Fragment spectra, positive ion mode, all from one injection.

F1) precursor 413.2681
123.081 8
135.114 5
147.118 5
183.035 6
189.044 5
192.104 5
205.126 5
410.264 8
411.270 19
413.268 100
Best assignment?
Composition C24H38NaO4+; not identified further. This ion alone may not settle the call. It comes off at 319 s.

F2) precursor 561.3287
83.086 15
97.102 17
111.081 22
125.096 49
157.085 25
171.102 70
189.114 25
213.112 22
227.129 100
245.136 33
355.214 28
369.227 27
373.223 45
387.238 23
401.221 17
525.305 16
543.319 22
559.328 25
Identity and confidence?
Ion formula probably C28H49O11+. It comes off at 322 s.
Assigned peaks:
  m/z 83.086 C6H11+
  m/z 111.081 C7H11O+
  m/z 125.096 C8H13O+
  m/z 157.085 C8H13O3+
  m/z 171.102 C9H15O3+
  m/z 213.112 C11H17O4+
  m/z 227.129 C12H19O4+
  m/z 355.214 C19H31O6+
  m/z 369.227 C20H33O6+
  m/z 373.223 C19H33O7+
  m/z 387.238 C20H35O7+
  m/z 525.305 C28H45O9+ (2 H2O lost)
  m/z 543.319 C28H47O10+ (H2O lost)

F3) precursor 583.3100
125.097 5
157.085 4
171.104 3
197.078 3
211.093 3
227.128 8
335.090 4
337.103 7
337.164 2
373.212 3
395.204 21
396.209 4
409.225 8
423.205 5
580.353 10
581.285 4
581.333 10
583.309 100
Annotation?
Ion formula probably C28H48NaO11+. It comes off at 323 s.
Assigned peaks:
  m/z 125.097 C8H13O+
  m/z 157.085 C8H13O3+
  m/z 197.078 C8H14NaO4+
  m/z 211.093 C9H16NaO4+
  m/z 227.128 C12H19O4+
  m/z 409.225 C22H33O7+
  m/z 583.309 C28H48NaO11+ precursor

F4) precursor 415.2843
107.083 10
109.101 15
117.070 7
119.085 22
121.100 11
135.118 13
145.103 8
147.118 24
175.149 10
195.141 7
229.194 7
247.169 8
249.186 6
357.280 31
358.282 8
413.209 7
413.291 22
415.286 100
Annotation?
Tentatively Deoxycholic acid, CC(CCC(=O)O)C1CCC2C3CCC4CC(O)CCC4(C)C3CC(O)C12C or a related isomer (C24H40O4, [M+Na]+). Likely class: Steroids and steroid derivatives. It comes off at 326 s.
Ranked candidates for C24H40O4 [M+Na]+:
  Deoxycholic acid, CC(CCC(=O)O)C1CCC2C3CCC4CC(O)CCC4(C)C3CC(O)C12C (11%)
  something else (89%)
Assigned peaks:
  m/z 109.101 C8H13+
  m/z 117.070 C9H9+
  m/z 119.085 C9H11+
  m/z 121.100 C9H13+
  m/z 135.118 C10H15+
  m/z 147.118 C11H15+
  m/z 175.149 C13H19+
  m/z 247.169 C16H23O2+
  m/z 249.186 C16H25O2+
  m/z 357.280 C24H37O2+ (H3NaO2 lost)
  m/z 415.286 C24H40NaO4+ precursor

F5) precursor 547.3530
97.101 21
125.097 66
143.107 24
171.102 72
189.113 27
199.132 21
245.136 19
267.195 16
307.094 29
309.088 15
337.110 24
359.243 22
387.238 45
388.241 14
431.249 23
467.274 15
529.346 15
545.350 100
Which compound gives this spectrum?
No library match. Formula: undetermined. Low-mass fragments fit 125.097 C8H13O+, 97.101 C7H13+. It comes off at 328 s.

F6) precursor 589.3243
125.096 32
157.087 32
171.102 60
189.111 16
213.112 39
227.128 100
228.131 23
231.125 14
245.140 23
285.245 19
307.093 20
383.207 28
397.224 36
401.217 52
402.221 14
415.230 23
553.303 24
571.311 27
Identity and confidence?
Ion formula probably C29H49O12+. It comes off at 329 s.
Assigned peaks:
  m/z 125.096 C8H13O+
  m/z 171.102 C9H15O3+
  m/z 213.112 C11H17O4+
  m/z 227.128 C12H19O4+
  m/z 245.140 C12H21O5+
  m/z 383.207 C20H31O7+
  m/z 397.224 C21H33O7+
  m/z 401.217 C20H33O8+
  m/z 415.230 C21H35O8+
  m/z 553.303 C29H45O10+ (2 H2O lost)
  m/z 571.311 C29H47O11+ (H2O lost)

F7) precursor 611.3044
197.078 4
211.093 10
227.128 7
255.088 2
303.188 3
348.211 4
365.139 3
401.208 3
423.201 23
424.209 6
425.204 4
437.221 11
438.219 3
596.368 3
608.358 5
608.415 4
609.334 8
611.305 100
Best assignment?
Ion formula probably C29H48NaO12+. It comes off at 329 s.
Assigned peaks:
  m/z 197.078 C8H14NaO4+
  m/z 211.093 C9H16NaO4+
  m/z 227.128 C12H19O4+
  m/z 255.088 C12H15O6+
  m/z 437.221 C23H33O8+
  m/z 611.305 C29H48NaO12+ precursor

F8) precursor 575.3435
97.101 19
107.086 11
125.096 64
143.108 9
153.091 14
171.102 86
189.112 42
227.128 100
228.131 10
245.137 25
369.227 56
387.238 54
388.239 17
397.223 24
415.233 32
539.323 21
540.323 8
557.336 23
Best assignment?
Ion formula probably C29H51O11+. It comes off at 334 s.
Assigned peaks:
  m/z 97.101 C7H13+
  m/z 107.086 C8H11+
  m/z 125.096 C8H13O+
  m/z 143.108 C8H15O2+
  m/z 153.091 C9H13O2+
  m/z 171.102 C9H15O3+
  m/z 189.112 C9H17O4+
  m/z 227.128 C12H19O4+
  m/z 369.227 C20H33O6+
  m/z 387.238 C20H35O7+
  m/z 397.223 C21H33O7+
  m/z 415.233 C21H35O8+
  m/z 539.323 C29H47O9+ (2 H2O lost)
  m/z 557.336 C29H49O10+ (H2O lost)

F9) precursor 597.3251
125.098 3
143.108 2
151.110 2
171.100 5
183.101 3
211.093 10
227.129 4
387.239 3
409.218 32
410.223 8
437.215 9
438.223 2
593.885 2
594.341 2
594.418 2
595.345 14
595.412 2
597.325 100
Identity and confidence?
Ion formula probably C29H50NaO11+. It comes off at 334 s.
Assigned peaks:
  m/z 143.108 C8H15O2+
  m/z 151.110 C8H16NaO+
  m/z 171.100 C7H16NaO3+
  m/z 183.101 C10H15O3+
  m/z 211.093 C9H16NaO4+
  m/z 227.129 C12H19O4+
  m/z 387.239 C20H35O7+
  m/z 409.218 C20H34NaO7+
  m/z 437.215 C21H34NaO8+
  m/z 597.325 C29H50NaO11+ precursor

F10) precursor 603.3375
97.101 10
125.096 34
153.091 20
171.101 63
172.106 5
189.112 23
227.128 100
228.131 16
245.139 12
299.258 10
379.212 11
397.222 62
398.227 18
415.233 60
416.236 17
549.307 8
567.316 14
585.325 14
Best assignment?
Ion formula probably C30H51O12+. It comes off at 338 s.
Assigned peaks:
  m/z 97.101 C7H13+
  m/z 125.096 C8H13O+
  m/z 153.091 C9H13O2+
  m/z 171.101 C9H15O3+
  m/z 189.112 C9H17O4+
  m/z 227.128 C12H19O4+
  m/z 245.139 C12H21O5+
  m/z 299.258 C18H35O3+
  m/z 379.212 C21H31O6+
  m/z 397.222 C21H33O7+
  m/z 415.233 C21H35O8+
  m/z 549.307 C30H45O9+ (3 H2O lost)
  m/z 567.316 C30H47O10+ (2 H2O lost)
  m/z 585.325 C30H49O11+ (H2O lost)

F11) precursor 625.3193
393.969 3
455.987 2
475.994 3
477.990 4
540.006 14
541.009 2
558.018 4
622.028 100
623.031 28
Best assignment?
Composition C30H50NaO12+; not identified further. This ion alone may not settle the call. Some main peaks are unassigned, so the spectrum may be mixed. It comes off at 341 s.

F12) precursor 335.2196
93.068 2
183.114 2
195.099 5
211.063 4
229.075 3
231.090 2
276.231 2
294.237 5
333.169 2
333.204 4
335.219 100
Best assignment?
Ion formula probably C18H32NaO4+. It comes off at 341 s.

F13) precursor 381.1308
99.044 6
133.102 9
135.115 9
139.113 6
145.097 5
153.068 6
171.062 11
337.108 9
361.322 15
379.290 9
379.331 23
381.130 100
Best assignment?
Ion formula probably C20H22NaO6+. This scan alone may not settle the call. It comes off at 342 s.

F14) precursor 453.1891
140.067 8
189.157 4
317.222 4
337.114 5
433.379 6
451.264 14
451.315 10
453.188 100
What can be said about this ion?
Ion formula probably C24H30NaO7+. This ion alone may not settle the call. It comes off at 344 s.

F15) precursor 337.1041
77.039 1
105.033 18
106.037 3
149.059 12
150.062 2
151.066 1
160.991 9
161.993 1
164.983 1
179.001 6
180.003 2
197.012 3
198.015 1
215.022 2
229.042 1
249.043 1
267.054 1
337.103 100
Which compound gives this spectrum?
[M+Na]+ of C18H18O5, probably Diethylene glycol dibenzoate, O=C(OCCOCCOC(=O)c1ccccc1)c1ccccc1. Likely class: Benzene and substituted derivatives. It comes off at 353 s.
Ranked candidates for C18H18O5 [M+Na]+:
  Diethylene glycol dibenzoate, O=C(OCCOCCOC(=O)c1ccccc1)c1ccccc1 (86%)
  something else (14%)
Assigned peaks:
  m/z 77.039 C6H5+ phenyl
  m/z 105.033 C7H5O+ benzoyl
  m/z 149.059 C9H9O2+
  m/z 337.103 C18H18NaO5+ precursor

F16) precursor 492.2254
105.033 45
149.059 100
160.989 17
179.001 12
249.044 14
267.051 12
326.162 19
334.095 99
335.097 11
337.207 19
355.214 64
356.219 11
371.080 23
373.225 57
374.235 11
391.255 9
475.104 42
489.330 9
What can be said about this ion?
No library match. Formula: undetermined. It comes off at 356 s.

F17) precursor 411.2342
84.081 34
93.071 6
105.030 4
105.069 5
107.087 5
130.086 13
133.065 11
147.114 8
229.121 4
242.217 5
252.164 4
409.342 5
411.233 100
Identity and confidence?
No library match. Formula: undetermined. Low-mass fragments fit 107.087 C8H11+, 93.071 C7H9+, 84.081 C5H10N+. It comes off at 360 s.

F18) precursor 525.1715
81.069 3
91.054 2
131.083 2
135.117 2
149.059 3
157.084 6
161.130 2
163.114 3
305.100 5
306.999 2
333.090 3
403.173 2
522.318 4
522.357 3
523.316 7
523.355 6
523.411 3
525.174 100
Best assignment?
Ion formula probably C26H30NaO10+. This ion alone may not settle the call. It comes off at 364 s.

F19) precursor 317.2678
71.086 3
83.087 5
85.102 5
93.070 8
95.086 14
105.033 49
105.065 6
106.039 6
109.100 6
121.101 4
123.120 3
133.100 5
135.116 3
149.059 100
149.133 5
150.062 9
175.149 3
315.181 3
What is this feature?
Ion C18H37O4+, likely [M+H]+ of C18H36O4; structure open. It comes off at 364 s.

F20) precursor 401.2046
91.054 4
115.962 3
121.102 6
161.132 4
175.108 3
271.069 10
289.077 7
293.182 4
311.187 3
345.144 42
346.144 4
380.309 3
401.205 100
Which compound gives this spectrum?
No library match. Formula: undetermined. Low-mass fragments fit 121.102 C9H13+, 91.054 C7H7+. It comes off at 371 s.

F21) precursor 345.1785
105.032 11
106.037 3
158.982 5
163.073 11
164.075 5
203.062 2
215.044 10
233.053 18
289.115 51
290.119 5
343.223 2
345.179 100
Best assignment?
Ion C15H31NaO5P+, likely [M+Na]+ of C15H31O5P; structure open. It comes off at 378 s.
Ranked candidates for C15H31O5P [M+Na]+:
  butyl 3-dibutoxyphosphorylpropanoate, CCCCOC(=O)CCP(=O)(OCCCC)OCCCC (46%)
  butyl 2-dibutoxyphosphorylpropanoate, CCCCOC(=O)C(C)P(=O)(OCCCC)OCCCC (7%)
  something else (47%)
Assigned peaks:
  m/z 105.032 C7H5O+
  m/z 158.982 C3H5NaO4P+
  m/z 215.044 C7H13NaO4P+
  m/z 233.053 C7H15NaO5P+
  m/z 345.179 C15H31NaO5P+ precursor

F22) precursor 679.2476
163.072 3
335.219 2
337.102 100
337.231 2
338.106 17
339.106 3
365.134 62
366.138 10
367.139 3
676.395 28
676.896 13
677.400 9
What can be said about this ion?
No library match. Formula: undetermined. It comes off at 388 s.

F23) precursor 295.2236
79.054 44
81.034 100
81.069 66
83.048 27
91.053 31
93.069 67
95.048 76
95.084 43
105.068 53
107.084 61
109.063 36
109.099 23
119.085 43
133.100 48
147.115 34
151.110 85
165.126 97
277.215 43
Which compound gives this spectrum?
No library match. Formula: undetermined. Low-mass fragments fit 81.069 C6H9+. It comes off at 397 s.

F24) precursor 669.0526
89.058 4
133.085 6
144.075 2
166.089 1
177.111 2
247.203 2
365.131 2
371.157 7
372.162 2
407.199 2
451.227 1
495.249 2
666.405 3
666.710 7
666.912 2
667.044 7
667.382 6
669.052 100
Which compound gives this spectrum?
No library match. Formula: undetermined. It comes off at 397 s.

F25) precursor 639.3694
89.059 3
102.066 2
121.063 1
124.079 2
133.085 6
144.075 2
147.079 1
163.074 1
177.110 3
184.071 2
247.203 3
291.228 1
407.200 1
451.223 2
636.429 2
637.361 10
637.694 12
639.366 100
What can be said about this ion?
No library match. Formula: undetermined. Low-mass fragments fit 102.066 C3H8N3O+, 89.059 C4H9O2+. It comes off at 398 s.

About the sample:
Species: Homo sapiens
MS platform: maXis
Clinical group: pregnant
Method: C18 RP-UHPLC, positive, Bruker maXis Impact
Treatment: before probiotic supplement
Material: rectal swab
Study: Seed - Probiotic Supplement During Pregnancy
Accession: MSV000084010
